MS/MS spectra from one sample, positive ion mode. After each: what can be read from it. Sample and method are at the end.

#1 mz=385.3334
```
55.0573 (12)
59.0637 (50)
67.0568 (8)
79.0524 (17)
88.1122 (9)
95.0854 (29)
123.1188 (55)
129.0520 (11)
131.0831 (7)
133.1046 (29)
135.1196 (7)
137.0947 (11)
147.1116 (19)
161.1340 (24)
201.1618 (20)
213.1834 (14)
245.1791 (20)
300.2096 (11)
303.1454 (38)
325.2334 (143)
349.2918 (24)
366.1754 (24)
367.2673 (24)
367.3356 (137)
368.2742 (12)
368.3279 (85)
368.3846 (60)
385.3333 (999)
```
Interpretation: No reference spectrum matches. No confident formula. Fragments with one fitting formula: 147.1116 C6H15N2O2+, 95.0854 C7H11+, 88.1122 C5H14N+. RT 189 s.

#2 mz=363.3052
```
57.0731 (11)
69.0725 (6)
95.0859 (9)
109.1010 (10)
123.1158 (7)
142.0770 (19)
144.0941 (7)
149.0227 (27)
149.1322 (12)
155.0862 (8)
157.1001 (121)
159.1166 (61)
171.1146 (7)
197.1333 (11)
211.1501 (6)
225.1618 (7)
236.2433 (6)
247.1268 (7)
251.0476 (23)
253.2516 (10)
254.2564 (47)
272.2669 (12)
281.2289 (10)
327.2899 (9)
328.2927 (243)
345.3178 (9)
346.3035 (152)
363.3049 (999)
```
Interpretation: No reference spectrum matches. No confident formula. Fragments with one fitting formula: 159.1166 C12H15+, 149.1322 C11H17+. RT 184 s.

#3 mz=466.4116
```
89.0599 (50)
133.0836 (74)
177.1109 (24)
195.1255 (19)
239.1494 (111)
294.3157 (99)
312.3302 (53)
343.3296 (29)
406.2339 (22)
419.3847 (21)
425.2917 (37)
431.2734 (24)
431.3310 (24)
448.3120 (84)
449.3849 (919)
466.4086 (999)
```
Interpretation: [M+NH4]+ of C25H52O6; a weak lead is CCCCCCCCCCCCCCCOCCOCCOCCOCCOCCO or something close to it. RT 185 s.
Structure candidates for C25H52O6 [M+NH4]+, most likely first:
  CCCCCCCCCCCCCCCOCCOCCOCCOCCOCCO, p=0.53
  none of these, p=0.47
Peak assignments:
  239.1494 = C10H23O6+
  449.3849 = C25H53O6+ (NH3 lost)
  466.4086 = precursor

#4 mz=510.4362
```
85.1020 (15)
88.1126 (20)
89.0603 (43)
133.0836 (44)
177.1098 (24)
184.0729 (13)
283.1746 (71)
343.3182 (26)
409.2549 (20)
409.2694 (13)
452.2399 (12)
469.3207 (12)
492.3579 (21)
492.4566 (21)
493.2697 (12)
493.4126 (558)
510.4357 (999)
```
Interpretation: Best ion formula, uncertain: C27H60NO7+. This spectrum alone may not be enough to confirm it. RT 180 s.

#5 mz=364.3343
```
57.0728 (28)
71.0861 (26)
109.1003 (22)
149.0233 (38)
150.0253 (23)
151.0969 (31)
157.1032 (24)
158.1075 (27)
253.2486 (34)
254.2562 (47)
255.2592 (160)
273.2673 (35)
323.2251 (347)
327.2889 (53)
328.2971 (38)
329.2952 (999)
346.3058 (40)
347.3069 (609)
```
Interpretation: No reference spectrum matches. No confident formula. Neutral losses: NH3 to 347.3069, H2O + NH3 to 329.2952. RT 189 s.

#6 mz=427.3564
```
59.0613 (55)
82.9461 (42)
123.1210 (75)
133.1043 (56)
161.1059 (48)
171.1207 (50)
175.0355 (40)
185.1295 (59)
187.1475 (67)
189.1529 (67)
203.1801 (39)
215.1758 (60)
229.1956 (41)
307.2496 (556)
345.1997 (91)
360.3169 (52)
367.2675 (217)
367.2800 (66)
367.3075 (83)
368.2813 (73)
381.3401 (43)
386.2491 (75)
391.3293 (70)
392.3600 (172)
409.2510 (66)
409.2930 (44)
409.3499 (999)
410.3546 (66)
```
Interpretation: The ion is C29H47O2+. RT 192 s.

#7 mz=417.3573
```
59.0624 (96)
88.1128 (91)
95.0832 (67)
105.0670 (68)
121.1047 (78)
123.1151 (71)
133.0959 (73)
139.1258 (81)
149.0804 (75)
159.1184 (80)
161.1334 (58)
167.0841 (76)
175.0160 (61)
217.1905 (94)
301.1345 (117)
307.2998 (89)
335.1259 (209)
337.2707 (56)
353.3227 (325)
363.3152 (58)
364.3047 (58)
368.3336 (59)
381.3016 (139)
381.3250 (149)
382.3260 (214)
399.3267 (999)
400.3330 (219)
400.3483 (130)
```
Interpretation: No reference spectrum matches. No confident formula. Fragments with one fitting formula: 133.0959 C5H13N2O2+, 88.1128 C5H14N+. RT 186 s.

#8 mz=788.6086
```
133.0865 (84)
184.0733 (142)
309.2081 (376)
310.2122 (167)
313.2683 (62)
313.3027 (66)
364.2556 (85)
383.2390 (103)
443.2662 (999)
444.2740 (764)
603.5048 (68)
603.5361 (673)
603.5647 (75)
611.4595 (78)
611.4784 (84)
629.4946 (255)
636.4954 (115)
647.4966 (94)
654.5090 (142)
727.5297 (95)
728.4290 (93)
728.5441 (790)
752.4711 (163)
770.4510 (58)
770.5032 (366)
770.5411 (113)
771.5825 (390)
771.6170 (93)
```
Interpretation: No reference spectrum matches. No confident formula. Neutral losses: NH3 to 771.5825. Fragments with one fitting formula: 133.0865 C6H13O3+. RT 188 s.

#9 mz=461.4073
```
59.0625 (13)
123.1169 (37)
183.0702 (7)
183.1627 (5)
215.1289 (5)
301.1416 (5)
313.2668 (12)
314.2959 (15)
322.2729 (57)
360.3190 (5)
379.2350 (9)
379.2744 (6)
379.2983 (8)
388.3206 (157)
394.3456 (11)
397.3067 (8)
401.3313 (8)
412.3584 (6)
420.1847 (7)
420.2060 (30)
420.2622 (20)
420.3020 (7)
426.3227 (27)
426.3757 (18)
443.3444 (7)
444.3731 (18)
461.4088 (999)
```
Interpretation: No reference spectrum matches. Ranked ion formulas (unconfirmed): C29H53N2O2+ 0.12. Fragments with one fitting formula: 123.1169 C9H15+. RT 187 s.

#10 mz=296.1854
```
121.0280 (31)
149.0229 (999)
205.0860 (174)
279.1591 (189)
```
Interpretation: Likely Dibutyl phthalate, CCCCOC(=O)c1ccccc1C(=O)OCCCC or a close isomer (C16H22O4, [M+NH4]+). RT 189 s.
Structure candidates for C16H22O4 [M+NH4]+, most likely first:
  Dibutyl phthalate, CCCCOC(=O)c1ccccc1C(=O)OCCCC, p=0.45
  Diisobutyl phthalate, CC(C)COC(=O)c1ccccc1C(=O)OCC(C)C, p=0.03
  none of these, p=0.52
Peak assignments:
  149.0229 = C8H5O3+
  279.1591 = C16H23O4+ (NH3 lost)

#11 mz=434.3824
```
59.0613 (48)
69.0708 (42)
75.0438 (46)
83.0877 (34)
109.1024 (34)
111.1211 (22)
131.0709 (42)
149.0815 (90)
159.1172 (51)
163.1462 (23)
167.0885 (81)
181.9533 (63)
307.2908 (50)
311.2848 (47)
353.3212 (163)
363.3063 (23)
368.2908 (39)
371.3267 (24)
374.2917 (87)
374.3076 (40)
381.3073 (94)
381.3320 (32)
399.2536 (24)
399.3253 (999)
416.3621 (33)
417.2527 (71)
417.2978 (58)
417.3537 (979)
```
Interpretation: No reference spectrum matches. No confident formula. Neutral losses: NH3 to 417.3537. Fragments with one fitting formula: 159.1172 C12H15+. RT 192 s.

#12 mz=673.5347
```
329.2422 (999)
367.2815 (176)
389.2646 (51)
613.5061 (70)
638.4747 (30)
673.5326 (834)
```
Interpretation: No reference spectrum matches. Ranked ion formulas (unconfirmed): C37H73N2O8+ 0.13. RT 193 s.

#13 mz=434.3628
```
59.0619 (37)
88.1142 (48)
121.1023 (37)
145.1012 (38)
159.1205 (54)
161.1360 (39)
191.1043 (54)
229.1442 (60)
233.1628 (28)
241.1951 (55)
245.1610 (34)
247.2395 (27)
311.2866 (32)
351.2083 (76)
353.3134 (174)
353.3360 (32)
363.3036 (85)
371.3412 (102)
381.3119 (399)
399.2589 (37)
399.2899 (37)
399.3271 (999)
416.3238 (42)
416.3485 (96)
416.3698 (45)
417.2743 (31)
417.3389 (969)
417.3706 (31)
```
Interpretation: Best ion formula, uncertain: C27H48NO3+. Another ion of the same compound would help confirm this. RT 174 s.
Peak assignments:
  363.3036 = C27H39+ (H9NO3 lost)
  381.3119 = C27H41O+ (2 H2O + NH3 lost)
  399.3271 = C27H43O2+ (H2O + NH3 lost)

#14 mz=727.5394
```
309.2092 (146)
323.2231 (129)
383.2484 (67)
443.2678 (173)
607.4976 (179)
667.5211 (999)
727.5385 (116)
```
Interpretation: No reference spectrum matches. Ranked ion formulas (unconfirmed): C40H76N2O7P+ 0.16. Neutral losses: C2H4O2 to 667.5211. RT 193 s.

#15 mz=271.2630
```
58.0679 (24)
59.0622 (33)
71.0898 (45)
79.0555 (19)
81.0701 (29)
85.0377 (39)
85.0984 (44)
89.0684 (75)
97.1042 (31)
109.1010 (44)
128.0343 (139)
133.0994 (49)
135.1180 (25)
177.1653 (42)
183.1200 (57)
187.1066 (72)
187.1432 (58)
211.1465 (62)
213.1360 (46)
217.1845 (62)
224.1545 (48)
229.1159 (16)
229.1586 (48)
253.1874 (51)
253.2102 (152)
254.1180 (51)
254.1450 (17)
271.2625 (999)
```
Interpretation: Best ion formula, uncertain: C17H35O2+. RT 188 s.

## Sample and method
Species: Mus musculus
Sample metadata: genotype: RAGE knockout; material: macrophages; treatment: BSA (control); method: QTOF positive mode
Project: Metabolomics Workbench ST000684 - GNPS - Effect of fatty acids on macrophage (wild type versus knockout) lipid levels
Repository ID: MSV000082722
